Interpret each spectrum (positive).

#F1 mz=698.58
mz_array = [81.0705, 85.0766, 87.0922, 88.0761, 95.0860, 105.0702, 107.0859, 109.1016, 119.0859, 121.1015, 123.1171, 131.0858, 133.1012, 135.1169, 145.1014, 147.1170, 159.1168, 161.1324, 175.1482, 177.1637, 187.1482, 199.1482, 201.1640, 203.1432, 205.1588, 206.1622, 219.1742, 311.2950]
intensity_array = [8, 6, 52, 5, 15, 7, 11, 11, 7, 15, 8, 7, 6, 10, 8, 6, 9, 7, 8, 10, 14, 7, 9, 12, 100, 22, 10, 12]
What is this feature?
Fragments with one fitting formula: 161.1324 C12H17+, 159.1168 C12H15+, 145.1014 C11H13+, 131.0858 C10H11+, 123.1171 C9H15+, 119.0859 C9H11+, 109.1016 C8H13+, 107.0859 C8H11+, 105.0702 C8H9+, 95.0860 C7H11+, 88.0761 C4H10NO+, 87.0922 C4H11N2+, 85.0766 C4H9N2+, 81.0705 C6H9+. Retention time: 606 s.

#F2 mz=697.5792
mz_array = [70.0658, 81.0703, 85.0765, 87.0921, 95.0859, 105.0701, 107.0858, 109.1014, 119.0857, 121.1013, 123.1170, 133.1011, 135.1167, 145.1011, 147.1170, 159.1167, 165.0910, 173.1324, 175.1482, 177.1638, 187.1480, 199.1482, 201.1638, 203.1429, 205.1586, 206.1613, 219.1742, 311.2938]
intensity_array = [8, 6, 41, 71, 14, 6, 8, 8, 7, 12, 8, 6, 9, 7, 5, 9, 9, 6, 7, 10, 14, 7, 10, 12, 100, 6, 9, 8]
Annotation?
Fragments with one fitting formula: 173.1324 C13H17+, 159.1167 C12H15+, 145.1011 C11H13+, 123.1170 C9H15+, 119.0857 C9H11+, 109.1014 C8H13+, 107.0858 C8H11+, 105.0701 C8H9+, 95.0859 C7H11+, 87.0921 C4H11N2+, 85.0765 C4H9N2+, 81.0703 C6H9+, 70.0658 C4H8N+. Retention time: 605 s.

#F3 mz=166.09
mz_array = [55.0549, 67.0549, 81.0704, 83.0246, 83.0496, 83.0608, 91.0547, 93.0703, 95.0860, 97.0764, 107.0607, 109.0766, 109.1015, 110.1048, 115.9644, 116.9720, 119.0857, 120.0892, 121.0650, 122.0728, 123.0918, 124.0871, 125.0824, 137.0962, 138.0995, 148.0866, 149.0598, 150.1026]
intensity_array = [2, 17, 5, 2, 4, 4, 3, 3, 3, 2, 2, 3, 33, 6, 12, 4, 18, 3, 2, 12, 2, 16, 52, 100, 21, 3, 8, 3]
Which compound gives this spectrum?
No confident match or formula. Retention time: 574 s.

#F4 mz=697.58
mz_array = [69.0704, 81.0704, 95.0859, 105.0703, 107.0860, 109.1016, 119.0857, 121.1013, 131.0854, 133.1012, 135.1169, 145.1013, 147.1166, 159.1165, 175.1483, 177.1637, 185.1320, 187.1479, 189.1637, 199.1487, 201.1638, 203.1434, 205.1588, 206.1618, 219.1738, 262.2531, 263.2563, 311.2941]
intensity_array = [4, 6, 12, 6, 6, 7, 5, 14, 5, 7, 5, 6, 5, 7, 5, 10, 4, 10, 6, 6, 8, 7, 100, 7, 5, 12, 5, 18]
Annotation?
Fragments with one fitting formula: 159.1165 C12H15+, 145.1013 C11H13+, 131.0854 C10H11+, 119.0857 C9H11+, 109.1016 C8H13+, 107.0860 C8H11+, 105.0703 C8H9+, 95.0859 C7H11+, 81.0704 C6H9+. Retention time: 580 s.

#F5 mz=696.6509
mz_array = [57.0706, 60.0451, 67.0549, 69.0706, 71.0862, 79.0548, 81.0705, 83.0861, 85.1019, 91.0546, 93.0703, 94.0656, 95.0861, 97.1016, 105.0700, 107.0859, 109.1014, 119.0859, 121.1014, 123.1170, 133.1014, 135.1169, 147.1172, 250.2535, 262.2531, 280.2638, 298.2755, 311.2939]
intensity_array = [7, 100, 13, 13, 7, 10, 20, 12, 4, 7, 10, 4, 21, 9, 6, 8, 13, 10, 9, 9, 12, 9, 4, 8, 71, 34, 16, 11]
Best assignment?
Fragments with one fitting formula: 123.1170 C9H15+, 119.0859 C9H11+, 109.1014 C8H13+, 107.0859 C8H11+, 105.0700 C8H9+, 97.1016 C7H13+, 95.0861 C7H11+, 93.0703 C7H9+, 91.0546 C7H7+, 83.0861 C6H11+, 81.0705 C6H9+, 79.0548 C6H7+, 71.0862 C5H11+, 69.0706 C5H9+, 67.0549 C5H7+. Retention time: 631 s.

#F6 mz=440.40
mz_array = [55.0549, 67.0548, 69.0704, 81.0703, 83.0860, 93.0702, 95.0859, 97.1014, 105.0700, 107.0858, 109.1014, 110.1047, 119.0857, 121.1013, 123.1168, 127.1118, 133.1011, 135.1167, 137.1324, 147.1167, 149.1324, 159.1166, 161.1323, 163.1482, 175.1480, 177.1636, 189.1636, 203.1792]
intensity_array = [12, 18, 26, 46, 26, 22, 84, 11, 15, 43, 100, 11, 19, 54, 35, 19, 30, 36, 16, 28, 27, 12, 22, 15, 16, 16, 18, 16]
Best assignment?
Fragments with one fitting formula: 163.1482 C12H19+, 161.1323 C12H17+, 159.1166 C12H15+, 149.1324 C11H17+, 137.1324 C10H17+, 127.1118 C8H15O+, 123.1168 C9H15+, 119.0857 C9H11+, 109.1014 C8H13+, 107.0858 C8H11+, 105.0700 C8H9+, 97.1014 C7H13+, 95.0859 C7H11+, 93.0702 C7H9+, 83.0860 C6H11+, 81.0703 C6H9+, 69.0704 C5H9+, 67.0548 C5H7+, 55.0549 C4H7+. Retention time: 559 s.

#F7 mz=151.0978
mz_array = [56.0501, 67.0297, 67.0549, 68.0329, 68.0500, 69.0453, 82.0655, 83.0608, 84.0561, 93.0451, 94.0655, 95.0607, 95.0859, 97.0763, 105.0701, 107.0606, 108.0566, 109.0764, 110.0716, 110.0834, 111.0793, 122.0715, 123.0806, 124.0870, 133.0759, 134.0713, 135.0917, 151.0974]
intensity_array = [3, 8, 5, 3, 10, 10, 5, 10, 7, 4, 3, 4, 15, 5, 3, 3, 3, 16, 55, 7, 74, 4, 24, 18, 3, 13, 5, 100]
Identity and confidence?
Fragments with one fitting formula: 134.0713 C7H8N3+, 124.0870 C6H10N3+, 123.0806 C8H11O+, 122.0715 C6H8N3+, 110.0716 C5H8N3+, 109.0764 C6H9N2+, 97.0763 C5H9N2+, 95.0859 C7H11+, 95.0607 C5H7N2+, 84.0561 C3H6N3+, 83.0608 C4H7N2+, 82.0655 C5H8N+, 69.0453 C3H5N2+, 68.0500 C4H6N+, 67.0297 C3H3N2+. Possible markers: 110.0716 (histidine immonium). Retention time: 559 s.

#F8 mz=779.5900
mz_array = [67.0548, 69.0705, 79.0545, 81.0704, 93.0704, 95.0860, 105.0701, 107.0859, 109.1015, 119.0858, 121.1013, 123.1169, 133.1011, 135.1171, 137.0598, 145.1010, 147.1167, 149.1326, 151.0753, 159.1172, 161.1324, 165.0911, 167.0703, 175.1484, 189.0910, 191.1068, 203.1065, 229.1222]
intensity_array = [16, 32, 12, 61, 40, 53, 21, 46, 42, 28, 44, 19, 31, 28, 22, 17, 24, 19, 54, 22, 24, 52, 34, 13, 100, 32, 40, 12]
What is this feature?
Fragments with one fitting formula: 161.1324 C12H17+, 159.1172 C12H15+, 149.1326 C11H17+, 145.1010 C11H13+, 123.1169 C9H15+, 119.0858 C9H11+, 109.1015 C8H13+, 107.0859 C8H11+, 105.0701 C8H9+, 95.0860 C7H11+, 93.0704 C7H9+, 81.0704 C6H9+, 79.0545 C6H7+, 69.0705 C5H9+, 67.0548 C5H7+. Retention time: 566 s.

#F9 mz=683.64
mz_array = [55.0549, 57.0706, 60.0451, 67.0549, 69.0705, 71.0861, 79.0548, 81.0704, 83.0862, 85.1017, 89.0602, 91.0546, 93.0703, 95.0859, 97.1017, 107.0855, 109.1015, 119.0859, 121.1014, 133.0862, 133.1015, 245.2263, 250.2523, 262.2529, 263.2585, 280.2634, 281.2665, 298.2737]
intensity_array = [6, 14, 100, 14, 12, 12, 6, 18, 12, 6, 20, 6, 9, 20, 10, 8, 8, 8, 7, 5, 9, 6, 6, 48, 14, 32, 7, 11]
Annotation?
Fragments with one fitting formula: 119.0859 C9H11+, 109.1015 C8H13+, 107.0855 C8H11+, 97.1017 C7H13+, 95.0859 C7H11+, 93.0703 C7H9+, 91.0546 C7H7+, 89.0602 C4H9O2+, 85.1017 C6H13+, 83.0862 C6H11+, 81.0704 C6H9+, 79.0548 C6H7+, 71.0861 C5H11+, 69.0705 C5H9+, 67.0549 C5H7+, 60.0451 C2H6NO+, 55.0549 C4H7+. Possible markers: 89.0602 (polyethylene glycol unit). Retention time: 570 s.

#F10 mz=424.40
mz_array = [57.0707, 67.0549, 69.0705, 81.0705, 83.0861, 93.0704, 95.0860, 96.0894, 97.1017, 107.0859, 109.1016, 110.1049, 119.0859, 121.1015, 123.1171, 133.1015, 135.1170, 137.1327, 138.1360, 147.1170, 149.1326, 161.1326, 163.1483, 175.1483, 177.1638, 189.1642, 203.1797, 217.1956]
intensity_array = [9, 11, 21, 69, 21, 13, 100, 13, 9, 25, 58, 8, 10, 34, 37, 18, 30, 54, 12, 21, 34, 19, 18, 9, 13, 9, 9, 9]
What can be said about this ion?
Tentative composition C31H51+. What was isolated is the M+1 isotope of that ion. Confidence 0.51. Retention time: 563 s.

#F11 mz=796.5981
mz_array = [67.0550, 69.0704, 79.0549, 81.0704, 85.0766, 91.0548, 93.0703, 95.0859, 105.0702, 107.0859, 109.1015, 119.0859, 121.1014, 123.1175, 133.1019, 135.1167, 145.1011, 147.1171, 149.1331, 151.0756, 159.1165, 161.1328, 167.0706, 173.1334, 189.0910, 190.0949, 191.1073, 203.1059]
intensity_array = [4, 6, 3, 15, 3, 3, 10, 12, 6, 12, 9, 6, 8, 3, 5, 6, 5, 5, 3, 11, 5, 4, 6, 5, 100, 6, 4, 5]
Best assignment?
Fragments with one fitting formula: 145.1011 C11H13+, 119.0859 C9H11+, 109.1015 C8H13+, 107.0859 C8H11+, 105.0702 C8H9+, 95.0859 C7H11+, 93.0703 C7H9+, 81.0704 C6H9+, 69.0704 C5H9+. Retention time: 555 s.

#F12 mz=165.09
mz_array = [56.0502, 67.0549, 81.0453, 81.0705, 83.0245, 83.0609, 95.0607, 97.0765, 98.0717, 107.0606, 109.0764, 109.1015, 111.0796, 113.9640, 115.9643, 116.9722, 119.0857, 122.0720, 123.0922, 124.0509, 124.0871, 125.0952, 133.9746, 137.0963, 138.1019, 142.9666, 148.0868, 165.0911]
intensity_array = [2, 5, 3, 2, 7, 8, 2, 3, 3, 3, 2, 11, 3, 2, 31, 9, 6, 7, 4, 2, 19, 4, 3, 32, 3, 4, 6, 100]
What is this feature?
Fragments with one fitting formula: 148.0868 C8H10N3+, 137.0963 C9H13O+, 124.0871 C6H10N3+, 124.0509 C5H6N3O+, 123.0922 C7H11N2+, 119.0857 C9H11+, 109.1015 C8H13+, 109.0764 C6H9N2+, 107.0606 C6H7N2+, 98.0717 C4H8N3+, 97.0765 C5H9N2+, 95.0607 C5H7N2+, 81.0705 C6H9+, 67.0549 C5H7+. Retention time: 604 s.

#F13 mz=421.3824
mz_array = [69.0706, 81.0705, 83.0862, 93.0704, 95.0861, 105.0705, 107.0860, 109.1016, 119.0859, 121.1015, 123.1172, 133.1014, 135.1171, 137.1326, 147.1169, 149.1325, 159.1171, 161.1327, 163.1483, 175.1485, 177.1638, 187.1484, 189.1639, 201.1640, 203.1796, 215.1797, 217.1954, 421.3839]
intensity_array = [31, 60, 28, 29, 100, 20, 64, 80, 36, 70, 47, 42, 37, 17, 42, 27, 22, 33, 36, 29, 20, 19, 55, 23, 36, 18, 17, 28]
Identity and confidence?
Fragments with one fitting formula: 163.1483 C12H19+, 161.1327 C12H17+, 159.1171 C12H15+, 149.1325 C11H17+, 137.1326 C10H17+, 123.1172 C9H15+, 119.0859 C9H11+, 109.1016 C8H13+, 107.0860 C8H11+, 105.0705 C8H9+, 95.0861 C7H11+, 93.0704 C7H9+, 83.0862 C6H11+, 81.0705 C6H9+, 69.0706 C5H9+. Retention time: 559 s.

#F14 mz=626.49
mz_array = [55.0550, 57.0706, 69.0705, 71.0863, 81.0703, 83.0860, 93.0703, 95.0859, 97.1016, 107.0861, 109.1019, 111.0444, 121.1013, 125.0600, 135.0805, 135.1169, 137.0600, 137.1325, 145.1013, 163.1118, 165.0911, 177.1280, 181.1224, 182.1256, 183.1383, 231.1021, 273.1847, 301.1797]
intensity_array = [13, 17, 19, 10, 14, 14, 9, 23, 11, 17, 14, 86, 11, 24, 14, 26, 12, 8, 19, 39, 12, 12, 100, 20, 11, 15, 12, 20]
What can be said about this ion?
Fragments with one fitting formula: 163.1118 C11H15O+, 145.1013 C11H13+, 137.1325 C10H17+, 135.0805 C9H11O+, 125.0600 C7H9O2+, 111.0444 C6H7O2+, 109.1019 C8H13+, 107.0861 C8H11+, 97.1016 C7H13+, 95.0859 C7H11+, 93.0703 C7H9+, 83.0860 C6H11+, 81.0703 C6H9+, 71.0863 C5H11+, 69.0705 C5H9+. Retention time: 606 s.

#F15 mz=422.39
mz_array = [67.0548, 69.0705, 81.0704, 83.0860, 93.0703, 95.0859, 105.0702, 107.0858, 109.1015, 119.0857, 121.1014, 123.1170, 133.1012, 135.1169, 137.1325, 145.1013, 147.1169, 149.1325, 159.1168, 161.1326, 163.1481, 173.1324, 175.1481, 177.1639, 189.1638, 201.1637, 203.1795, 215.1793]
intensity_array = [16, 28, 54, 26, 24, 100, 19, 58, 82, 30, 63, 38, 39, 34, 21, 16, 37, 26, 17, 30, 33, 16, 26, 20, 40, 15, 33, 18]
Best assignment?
Fragments with one fitting formula: 173.1324 C13H17+, 163.1481 C12H19+, 161.1326 C12H17+, 159.1168 C12H15+, 149.1325 C11H17+, 145.1013 C11H13+, 137.1325 C10H17+, 123.1170 C9H15+, 119.0857 C9H11+, 109.1015 C8H13+, 107.0858 C8H11+, 105.0702 C8H9+, 95.0859 C7H11+, 93.0703 C7H9+, 83.0860 C6H11+, 81.0704 C6H9+, 69.0705 C5H9+, 67.0548 C5H7+. Retention time: 560 s.

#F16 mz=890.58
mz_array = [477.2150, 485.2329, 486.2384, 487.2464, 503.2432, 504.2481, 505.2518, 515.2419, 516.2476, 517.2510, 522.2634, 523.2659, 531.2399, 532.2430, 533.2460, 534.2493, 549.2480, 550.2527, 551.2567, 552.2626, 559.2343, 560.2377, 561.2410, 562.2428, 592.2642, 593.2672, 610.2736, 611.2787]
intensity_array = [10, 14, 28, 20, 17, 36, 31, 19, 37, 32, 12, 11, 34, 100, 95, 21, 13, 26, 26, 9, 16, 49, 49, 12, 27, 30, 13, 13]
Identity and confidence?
Unknown. Retention time: 559 s.

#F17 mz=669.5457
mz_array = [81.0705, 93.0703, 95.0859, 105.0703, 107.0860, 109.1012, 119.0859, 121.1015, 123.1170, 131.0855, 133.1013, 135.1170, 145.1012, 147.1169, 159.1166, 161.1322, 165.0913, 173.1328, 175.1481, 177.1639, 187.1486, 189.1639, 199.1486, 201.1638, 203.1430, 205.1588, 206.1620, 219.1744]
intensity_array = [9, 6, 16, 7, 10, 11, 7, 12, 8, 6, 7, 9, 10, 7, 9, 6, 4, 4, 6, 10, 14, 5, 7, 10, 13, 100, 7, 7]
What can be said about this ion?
Fragments with one fitting formula: 161.1322 C12H17+, 159.1166 C12H15+, 145.1012 C11H13+, 131.0855 C10H11+, 123.1170 C9H15+, 119.0859 C9H11+, 109.1012 C8H13+, 107.0860 C8H11+, 105.0703 C8H9+, 95.0859 C7H11+, 93.0703 C7H9+, 81.0705 C6H9+. Retention time: 566 s.

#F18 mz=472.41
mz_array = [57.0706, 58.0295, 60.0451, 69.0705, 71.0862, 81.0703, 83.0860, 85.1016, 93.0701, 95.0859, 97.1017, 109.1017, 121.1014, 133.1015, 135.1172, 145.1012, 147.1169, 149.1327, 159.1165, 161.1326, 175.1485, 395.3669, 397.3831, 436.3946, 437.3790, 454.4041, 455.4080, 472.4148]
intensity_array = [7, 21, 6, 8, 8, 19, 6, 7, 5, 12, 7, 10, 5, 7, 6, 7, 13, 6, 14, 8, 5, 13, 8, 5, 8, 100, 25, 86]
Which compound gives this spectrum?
Fragments with one fitting formula: 161.1326 C12H17+, 159.1165 C12H15+, 149.1327 C11H17+, 145.1012 C11H13+, 109.1017 C8H13+, 97.1017 C7H13+, 95.0859 C7H11+, 93.0701 C7H9+, 85.1016 C6H13+, 83.0860 C6H11+, 81.0703 C6H9+, 71.0862 C5H11+, 69.0705 C5H9+, 60.0451 C2H6NO+, 57.0706 C4H9+. Retention time: 617 s.

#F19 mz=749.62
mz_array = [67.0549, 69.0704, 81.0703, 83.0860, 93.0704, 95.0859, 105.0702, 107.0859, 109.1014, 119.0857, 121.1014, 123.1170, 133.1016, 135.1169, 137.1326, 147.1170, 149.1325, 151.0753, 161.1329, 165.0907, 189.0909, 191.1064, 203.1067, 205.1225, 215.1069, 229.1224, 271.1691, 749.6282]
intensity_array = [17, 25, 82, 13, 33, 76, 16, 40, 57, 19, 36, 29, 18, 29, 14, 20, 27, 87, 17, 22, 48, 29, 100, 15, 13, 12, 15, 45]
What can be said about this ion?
Fragments with one fitting formula: 161.1329 C12H17+, 149.1325 C11H17+, 137.1326 C10H17+, 123.1170 C9H15+, 119.0857 C9H11+, 109.1014 C8H13+, 107.0859 C8H11+, 105.0702 C8H9+, 95.0859 C7H11+, 93.0704 C7H9+, 83.0860 C6H11+, 81.0703 C6H9+, 69.0704 C5H9+, 67.0549 C5H7+. Retention time: 566 s.

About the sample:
Source: Euphorbiaceae
MS platform: Q-Exactive Plus
Preparation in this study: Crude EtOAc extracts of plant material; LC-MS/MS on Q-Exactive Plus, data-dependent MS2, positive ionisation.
Extract: ethyl acetate
Material: plant crude extract
Setting: New Caledonia
Method: Q-Exactive Plus, ddMS2, positive mode
Dataset: New Caledonian Euphorbiaceae part2
Accession: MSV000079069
